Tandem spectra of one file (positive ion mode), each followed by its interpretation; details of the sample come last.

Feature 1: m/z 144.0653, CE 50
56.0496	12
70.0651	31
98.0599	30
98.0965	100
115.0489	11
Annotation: C6H10NO3+; most likely C6H9NO3 as [M+H]+. No structure assigned. Much of the strong signal is not assigned to this ion. The spectrum may be mixed. RT = 17.9 min

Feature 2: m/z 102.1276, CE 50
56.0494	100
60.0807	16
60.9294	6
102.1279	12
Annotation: C6H16N+; most likely C6H15N as [M+H]+. No structure assigned. The spectrum may be mixed. RT = 17.9 min

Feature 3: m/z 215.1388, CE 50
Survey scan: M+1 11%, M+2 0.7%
70.0650	100	C4H8N+
215.1400	4	C10H19N2O3+ (precursor)
Annotation: Likely H-Pro-Val-OH, CC(C)C(NC(=O)C1CCCN1)C(=O)O or a close isomer (C10H18N2O3, [M+H]+). Class: Carboxylic acids and derivatives. Estimated probability 0.78. RT = 17.9 min.
Chance of each structure for C10H18N2O3 [M+H]+: H-Pro-Val-OH, CC(C)C(NC(=O)C1CCCN1)C(=O)O: 78%; other: 22%

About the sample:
Species: Escherichia coli
MS platform: Thermo Orbitrap Exploris 240
Time: 4 h
Strain: clinical isolate
Material: culture supernatant
Treatment: untreated growth control
Project: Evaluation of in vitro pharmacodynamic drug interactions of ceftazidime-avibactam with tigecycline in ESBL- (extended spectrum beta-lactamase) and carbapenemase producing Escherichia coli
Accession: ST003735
